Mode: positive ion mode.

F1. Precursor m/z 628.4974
57.0693 0.310 (C4H9+);
64.9796 0.107;
73.0657 0.113 (C4H9O+);
73.0839 0.067;
87.0413 0.127;
89.0598 1.000 (C4H9O2+);
90.0625 0.146;
175.1032 0.077;
184.0755 0.134 (C12H10NO+);
311.0926 0.084
Result: Likely formula C32H66O10 ([M+NH4]+, ion C32H70NO10+). This scan alone may not settle the call. (p = 0.85). tR 6.0 min.
Candidates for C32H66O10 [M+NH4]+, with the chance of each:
- CCCCCCCCCCCCCCOCCOCCOCCOCCOCCOCCOCCOCCOCCO, p=0.30
- CCCCCCCCOCCOCCOCCOCCOCCOCCOCCOCCOCCOCCCCCC, p=0.10
- CCCCCCCCCCCCOCCCCOCCOCCOCCOCCOCCOCCOCCOCCO, p=0.05
- CCCCCCCOCCOCCOCCOCCOCCOCCOCCOCCOCCOCCCCCCC, p=0.04
- other, p=0.51

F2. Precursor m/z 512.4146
57.0708 0.579 (C4H9+);
58.0731 0.191;
71.0487 0.091 (C4H7O+);
71.0867 0.230;
73.0278 0.141 (C3H5O2+);
86.1036 0.141;
89.0593 1.000 (C4H9O2+);
98.1045 0.089;
201.1140 0.089;
283.2581 0.136
Result: Likely formula C26H54O8 ([M+NH4]+, ion C26H58NO8+). This scan alone may not settle the call. (p = 0.76). tR 6.0 min.
Candidates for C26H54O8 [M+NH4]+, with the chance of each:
- Dodecylheptaglycol, CCCCCCCCCCCCOCCOCCOCCOCCOCCOCCOCCO, p=0.34
- other, p=0.66

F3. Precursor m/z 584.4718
57.0689 0.156 (C4H9+);
71.0844 0.341;
73.0635 0.155;
86.1040 0.159;
87.0442 0.126 (C4H7O2+);
89.0592 1.000 (C4H9O2+);
125.0001 0.107;
133.0836 0.316;
146.0876 0.110;
467.3409 0.088
Result: Likely formula C30H62O9 ([M+NH4]+, ion C30H66NO9+). This scan alone may not settle the call. (p = 0.92). tR 5.9 min.
Candidates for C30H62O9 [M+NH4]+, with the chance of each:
- CCCCCCCCCCCCCCOCCOCCOCCOCCOCCOCCOCCOCCO, p=0.41
- other, p=0.59

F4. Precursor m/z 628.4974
57.0701 0.449 (C4H9+);
58.0742 0.069;
71.0839 0.107;
73.0645 0.153 (C4H9O+);
87.0413 0.064;
89.0591 1.000 (C4H9O2+);
109.1025 0.046;
133.0842 0.128;
255.2345 0.066;
290.1856 0.140
Result: Likely formula C32H66O10 ([M+NH4]+, ion C32H70NO10+). This scan alone may not settle the call. (p = 0.82). tR 6.0 min.
Candidates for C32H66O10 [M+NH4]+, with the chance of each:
- CCCCCCCCCCCCCCOCCOCCOCCOCCOCCOCCOCCOCCOCCO, p=0.30
- CCCCCCCCCCCCOCCCCOCCOCCOCCOCCOCCOCCOCCOCCO, p=0.06
- CCCCCCCOCCOCCOCCOCCOCCOCCOCCOCCOCCOCCCCCCC, p=0.03
- CCCCCCCCOCCOCCOCCOCCOCCOCCOCCOCCOCCOCCCCCC, p=0.03
- other, p=0.58

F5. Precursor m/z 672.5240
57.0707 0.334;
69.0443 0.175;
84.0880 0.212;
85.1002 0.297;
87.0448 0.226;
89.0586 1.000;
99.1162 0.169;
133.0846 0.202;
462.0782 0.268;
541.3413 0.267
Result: Likely formula C34H70O11 ([M+NH4]+, ion C34H74NO11+). tR 5.9 min.

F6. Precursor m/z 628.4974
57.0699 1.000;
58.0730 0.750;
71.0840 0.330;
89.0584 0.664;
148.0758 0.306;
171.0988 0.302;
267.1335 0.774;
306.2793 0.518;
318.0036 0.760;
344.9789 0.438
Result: Best ion formula, uncertain: C32H70NO10+. tR 5.9 min.

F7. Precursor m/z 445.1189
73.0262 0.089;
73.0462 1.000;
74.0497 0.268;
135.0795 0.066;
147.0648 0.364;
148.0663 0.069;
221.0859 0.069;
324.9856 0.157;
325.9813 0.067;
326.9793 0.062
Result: Reads as siloxane background ion. (p = 0.95). tR 6.0 min.

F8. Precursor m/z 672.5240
57.0700 1.000 (C4H9+);
69.0694 0.142 (C5H9+);
71.0845 0.256;
73.0275 0.259 (C3H5O2+);
83.0136 0.218 (C4H3O2+);
85.1004 0.479 (C6H13+);
89.0598 0.853 (C4H9O2+);
90.0636 0.256;
561.5424 0.115;
599.1082 0.116
Result: Likely formula C34H70O11 ([M+NH4]+, ion C34H74NO11+). (p = 0.76). tR 5.9 min.
Candidates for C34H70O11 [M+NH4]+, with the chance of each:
- CCCCCCCCCCCCCCOCCOCCOCCOCCOCCOCCOCCOCCOCCOCCO, p=0.46
- CCCCCCCCCCCCOCCOCCOCCOCCOCCOCCOCCOCCOCCOCCOCC, p=0.09
- other, p=0.45

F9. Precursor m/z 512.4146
57.0694 0.902 (C4H9+);
71.0858 0.738 (C5H11+);
73.0638 0.198 (C4H9O+);
85.1005 1.000 (C6H13+);
89.0589 0.502 (C4H9O2+);
90.0622 0.111;
97.0633 0.324;
133.0861 0.832 (C6H13O3+);
142.9366 0.152;
255.0108 0.126
Result: [M+NH4]+ of C26H54O8; a weak lead is Dodecylheptaglycol, CCCCCCCCCCCCOCCOCCOCCOCCOCCOCCOCCO or something close to it. Class: Organooxygen compounds. (p = 0.50). tR 5.9 min.
Candidates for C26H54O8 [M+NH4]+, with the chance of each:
- Dodecylheptaglycol, CCCCCCCCCCCCOCCOCCOCCOCCOCCOCCOCCO, p=0.50
- other, p=0.50

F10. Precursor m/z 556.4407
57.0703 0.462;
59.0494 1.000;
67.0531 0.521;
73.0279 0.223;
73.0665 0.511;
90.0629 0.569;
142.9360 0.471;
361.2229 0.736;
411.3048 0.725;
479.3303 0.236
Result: Ion formula C28H62NO9+; adduct and structure open. This scan alone may not settle the call. Some main peaks are unassigned, so the spectrum may be mixed. tR 5.9 min.

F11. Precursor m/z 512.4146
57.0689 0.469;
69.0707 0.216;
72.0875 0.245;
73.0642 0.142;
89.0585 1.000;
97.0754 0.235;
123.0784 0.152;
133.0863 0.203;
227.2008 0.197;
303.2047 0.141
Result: Ion formula C26H58NO8+; adduct and structure open. This scan alone may not settle the call. tR 6.0 min.

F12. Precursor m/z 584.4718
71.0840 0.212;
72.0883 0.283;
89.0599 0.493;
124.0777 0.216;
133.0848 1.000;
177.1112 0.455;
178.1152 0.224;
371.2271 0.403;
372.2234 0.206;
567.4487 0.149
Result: Best ion formula, uncertain: C30H66NO9+. tR 5.9 min.

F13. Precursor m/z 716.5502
57.0692 0.510 (C4H9+);
58.0734 0.141;
71.0853 0.258 (C5H11+);
72.0422 0.086;
73.0276 0.143 (C3H5O2+);
89.0592 1.000 (C4H9O2+);
98.0582 0.087;
133.0841 0.178;
177.1101 0.101;
184.0726 0.126 (C9H12O4+•)
Result: Best ion formula, uncertain: C36H78NO12+. This scan alone may not settle the call. (p = 0.72). tR 6.0 min.
Candidates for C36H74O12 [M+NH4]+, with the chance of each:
- CCCCCCCCCCCCCCOCCOCCOCCOCCOCCOCCOCCOCCOCCOCCOCCO, p=0.24
- CCCCCCCCCCCCOCC(CC)OCCOCCOCCOCCOCCOCCOCCOCCOCCOCCO, p=0.04
- other, p=0.72

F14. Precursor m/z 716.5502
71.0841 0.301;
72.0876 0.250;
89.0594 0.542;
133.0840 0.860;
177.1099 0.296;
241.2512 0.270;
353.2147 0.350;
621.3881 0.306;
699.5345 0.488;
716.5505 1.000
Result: Ion formula C36H78NO12+; adduct and structure open. This scan alone may not settle the call. tR 6.0 min.

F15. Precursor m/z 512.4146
85.1008 0.274 (C6H13+);
86.0947 0.226;
89.0591 1.000 (C4H9O2+);
101.0571 0.351;
113.1322 0.331 (C8H17+);
127.1464 0.215;
132.0994 0.233;
133.0854 0.289 (C6H13O3+);
327.2019 0.386 (C14H31O8+);
456.1230 0.252
Result: Likely formula C26H54O8 ([M+NH4]+, ion C26H58NO8+). (p = 0.80). tR 6.0 min.
Candidates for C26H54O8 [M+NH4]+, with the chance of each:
- Dodecylheptaglycol, CCCCCCCCCCCCOCCOCCOCCOCCOCCOCCOCCO, p=0.38
- other, p=0.62

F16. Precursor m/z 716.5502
57.0707 0.645 (C4H9+);
67.0536 0.316 (C5H7+);
71.0494 0.154 (C4H7O+);
71.0857 0.188 (C5H11+);
85.1031 0.113;
89.0592 1.000 (C4H9O2+);
124.0812 0.096;
133.0838 0.300;
159.1157 0.114 (C12H15+);
175.1473 0.197 (C13H19+)
Result: Likely formula C36H74O12 ([M+NH4]+, ion C36H78NO12+). This scan alone may not settle the call. (p = 0.80). tR 6.0 min.
Candidates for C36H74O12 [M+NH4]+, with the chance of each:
- CCCCCCCCCCCCCCOCCOCCOCCOCCOCCOCCOCCOCCOCCOCCOCCO, p=0.30
- other, p=0.70

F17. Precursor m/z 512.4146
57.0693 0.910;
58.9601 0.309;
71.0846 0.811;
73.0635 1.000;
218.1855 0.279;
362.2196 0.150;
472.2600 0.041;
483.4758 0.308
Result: Ion formula C26H58NO8+; adduct and structure open. This scan alone may not settle the call. tR 6.0 min.

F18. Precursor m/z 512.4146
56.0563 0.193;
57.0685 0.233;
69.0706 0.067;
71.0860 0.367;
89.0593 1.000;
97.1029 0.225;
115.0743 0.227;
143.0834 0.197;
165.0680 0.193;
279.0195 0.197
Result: Likely formula C26H54O8 ([M+NH4]+, ion C26H58NO8+). tR 6.0 min.

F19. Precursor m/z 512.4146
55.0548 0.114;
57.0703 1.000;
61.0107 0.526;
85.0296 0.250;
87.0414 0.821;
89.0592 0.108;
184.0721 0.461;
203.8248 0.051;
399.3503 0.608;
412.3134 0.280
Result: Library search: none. No formula scored well. Small ions: 89.0592 C4H9O2+, 57.0703 C4H9+, 55.0548 C4H7+. tR 6.0 min.

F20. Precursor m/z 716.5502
71.0861 0.760 (C5H11+);
89.0592 0.781 (C4H9O2+);
97.1031 0.230;
133.0862 1.000 (C6H13O3+);
256.2600 0.206;
265.1659 0.551 (C12H25O6+);
285.2795 0.444 (C18H37O2+);
496.2301 0.323;
700.5313 0.260;
716.5485 0.589 (C36H78NO12+ precursor)
Result: Likely formula C36H74O12 ([M+NH4]+, ion C36H78NO12+). (p = 0.74). tR 6.0 min.
Candidates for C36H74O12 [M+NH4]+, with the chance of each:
- CCCCCCCCCCCCCCOCCOCCOCCOCCOCCOCCOCCOCCOCCOCCOCCO, p=0.38
- CCCCCCCCCCCCOCC(CC)OCCOCCOCCOCCOCCOCCOCCOCCOCCOCCO, p=0.06
- CCCCCCCCCCCCOCCCCOCCOCCOCCOCCOCCOCCOCCOCCOCCOCCO, p=0.03
- CCCCCCCOCCOCCOCCOCCOCCOCCOCCOCCOCCOCCOCCOCCCCCCC, p=0.03
- other, p=0.50

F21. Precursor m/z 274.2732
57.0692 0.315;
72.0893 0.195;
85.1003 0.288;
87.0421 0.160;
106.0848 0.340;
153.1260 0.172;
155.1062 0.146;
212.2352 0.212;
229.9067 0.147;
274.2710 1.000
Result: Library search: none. No formula scored well. Small ions: 85.1003 C6H13+, 57.0692 C4H9+. tR 6.0 min.

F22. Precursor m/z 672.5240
57.0697 0.481 (C4H9+);
59.0773 0.216;
71.0858 0.676 (C5H11+);
85.0996 0.358;
89.0597 1.000 (C4H9O2+);
90.0631 0.239;
91.0645 0.199;
133.0859 0.268 (C6H13O3+);
219.1687 0.192;
445.2486 0.137
Result: Likely formula C34H70O11 ([M+NH4]+, ion C34H74NO11+). This scan alone may not settle the call. (p = 0.75). tR 6.0 min.
Candidates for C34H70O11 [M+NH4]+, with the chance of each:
- CCCCCCCCCCCCCCOCCOCCOCCOCCOCCOCCOCCOCCOCCOCCO, p=0.33
- CCCCCCCCCCCCOCCOCCOCCOCCOCCOCCOCCOCCOCCOCCOCC, p=0.07
- other, p=0.60

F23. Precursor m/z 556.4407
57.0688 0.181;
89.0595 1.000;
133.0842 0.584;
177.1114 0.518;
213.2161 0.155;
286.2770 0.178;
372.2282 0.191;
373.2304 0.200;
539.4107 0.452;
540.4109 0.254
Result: Ion formula C28H62NO9+; adduct and structure open. This scan alone may not settle the call. tR 6.0 min.

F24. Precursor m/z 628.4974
57.0695 1.000 (C4H9+);
69.0695 0.344 (C5H9+);
70.0737 0.121;
85.1007 0.259 (C6H13+);
89.0593 0.826 (C4H9O2+);
93.0691 0.120 (C7H9+);
109.1002 0.214 (C8H13+);
133.0842 0.123;
219.1139 0.155;
459.2288 0.216
Result: Likely formula C32H66O10 ([M+NH4]+, ion C32H70NO10+). This scan alone may not settle the call. (p = 0.81). tR 6.0 min.
Candidates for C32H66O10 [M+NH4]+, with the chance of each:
- CCCCCCCCCCCCCCOCCOCCOCCOCCOCCOCCOCCOCCOCCO, p=0.30
- CCCCCCCCOCCOCCOCCOCCOCCOCCOCCOCCOCCOCCCCCC, p=0.10
- CCCCCCCCCCCCOCCCCOCCOCCOCCOCCOCCOCCOCCOCCO, p=0.05
- CCCCCCCOCCOCCOCCOCCOCCOCCOCCOCCOCCOCCCCCCC, p=0.04
- other, p=0.51

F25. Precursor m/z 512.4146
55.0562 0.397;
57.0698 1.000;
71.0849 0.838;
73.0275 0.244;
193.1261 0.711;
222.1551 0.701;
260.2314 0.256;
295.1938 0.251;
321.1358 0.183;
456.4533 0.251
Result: Best ion formula, uncertain: C26H58NO8+. This scan alone may not settle the call. Some main peaks are unassigned, so the spectrum may be mixed. tR 6.1 min.

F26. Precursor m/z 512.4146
57.0695 0.469 (C4H9+);
67.0542 0.097 (C5H7+);
70.0709 0.210;
73.0665 0.108;
81.0691 0.314 (C6H9+);
85.1004 0.326 (C6H13+);
89.0598 1.000 (C4H9O2+);
107.0839 0.282;
127.0841 0.212;
428.4216 0.276
Result: Likely formula C26H54O8 ([M+NH4]+, ion C26H58NO8+). (p = 0.74). tR 6.0 min.
Candidates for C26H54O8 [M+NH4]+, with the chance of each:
- Dodecylheptaglycol, CCCCCCCCCCCCOCCOCCOCCOCCOCCOCCOCCO, p=0.30
- CCCCCCOCCOCCOCCOCCOCCOCCOCCOCCCCCC, p=0.06
- other, p=0.64

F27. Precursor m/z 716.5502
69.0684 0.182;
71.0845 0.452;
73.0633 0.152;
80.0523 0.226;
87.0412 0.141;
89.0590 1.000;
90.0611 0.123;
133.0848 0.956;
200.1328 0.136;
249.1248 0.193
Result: Best ion formula, uncertain: C36H78NO12+. This scan alone may not settle the call. tR 6.0 min.

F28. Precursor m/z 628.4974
89.0595 0.938 (C4H9O2+);
133.0852 1.000 (C6H13O3+);
177.1102 0.299;
265.1613 0.271;
309.1871 0.206;
329.3019 0.189;
344.0248 0.241;
415.2546 0.399 (C18H39O10+);
611.4675 0.400;
628.4998 0.141 (C32H70NO10+ precursor)
Result: Best ion formula, uncertain: C32H70NO10+. (p = 0.57). tR 6.0 min.
Candidates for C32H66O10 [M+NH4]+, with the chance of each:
- CCCCCCCCCCCCCCOCCOCCOCCOCCOCCOCCOCCOCCOCCO, p=0.32
- other, p=0.68

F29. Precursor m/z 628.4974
57.0690 0.375 (C4H9+);
59.0466 0.222;
73.0660 0.072;
83.0835 0.221;
87.0423 0.353;
87.0862 0.014;
89.0593 1.000 (C4H9O2+);
90.0608 0.367;
527.1953 0.055;
586.3844 0.028
Result: Best ion formula, uncertain: C32H70NO10+. This scan alone may not settle the call. (p = 0.73). tR 6.0 min.
Candidates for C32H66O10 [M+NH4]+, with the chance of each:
- CCCCCCCCCCCCCCOCCOCCOCCOCCOCCOCCOCCOCCOCCO, p=0.24
- other, p=0.76

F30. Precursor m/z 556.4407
58.0736 0.075;
71.0857 0.250 (C5H11+);
85.1010 0.097 (C6H13+);
87.0443 0.296 (C4H7O2+);
89.0601 1.000 (C4H9O2+);
90.0657 0.049;
133.0858 0.226 (C6H13O3+);
177.1145 0.159 (C11H15NO+•);
312.2973 0.138;
460.2850 0.057
Result: [M+NH4]+ of C28H58O9; a weak lead is Octaethylene glycol monododecyl ether, CCCCCCCCCCCCOCCOCCOCCOCCOCCOCCOCCOCCO or something close to it. (p = 0.52). tR 5.9 min.
Candidates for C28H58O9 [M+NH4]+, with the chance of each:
- Octaethylene glycol monododecyl ether, CCCCCCCCCCCCOCCOCCOCCOCCOCCOCCOCCOCCO, p=0.39
- other, p=0.61

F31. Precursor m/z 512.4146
55.0544 1.000 (C4H7+);
57.0689 0.240 (C4H9+);
69.0695 0.393 (C5H9+);
71.0840 0.644;
119.0817 0.259;
265.7976 0.084
Result: Likely formula C26H54O8 ([M+NH4]+, ion C26H58NO8+). This scan alone may not settle the call. (p = 0.73). tR 6.0 min.
Candidates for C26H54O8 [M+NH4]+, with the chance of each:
- Dodecylheptaglycol, CCCCCCCCCCCCOCCOCCOCCOCCOCCOCCOCCO, p=0.31
- CCCCCCOCCOCCOCCOCCOCCOCCOCCOCCCCCC, p=0.07
- other, p=0.62

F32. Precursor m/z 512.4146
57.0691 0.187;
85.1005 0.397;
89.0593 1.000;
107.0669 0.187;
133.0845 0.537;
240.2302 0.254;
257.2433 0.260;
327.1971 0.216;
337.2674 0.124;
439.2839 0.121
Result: Ion formula C26H58NO8+; adduct and structure open. This scan alone may not settle the call. tR 6.1 min.

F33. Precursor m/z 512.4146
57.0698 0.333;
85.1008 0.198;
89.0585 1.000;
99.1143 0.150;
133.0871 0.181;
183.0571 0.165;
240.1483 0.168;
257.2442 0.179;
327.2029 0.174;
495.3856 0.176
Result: Likely formula C26H54O8 ([M+NH4]+, ion C26H58NO8+). tR 5.9 min.

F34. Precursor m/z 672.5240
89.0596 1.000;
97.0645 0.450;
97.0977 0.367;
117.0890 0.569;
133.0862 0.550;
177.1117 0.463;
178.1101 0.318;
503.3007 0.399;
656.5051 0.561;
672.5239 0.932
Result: Best ion formula, uncertain: C34H74NO11+. tR 6.0 min.

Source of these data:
Organism: Tunicata
Mass spectrometer: 6545 Q-TOF LC/MS
Preparation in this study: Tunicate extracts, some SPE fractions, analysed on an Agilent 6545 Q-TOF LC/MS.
Material: tunicate
Method: Agilent 6545 Q-TOF LC/MS
Study: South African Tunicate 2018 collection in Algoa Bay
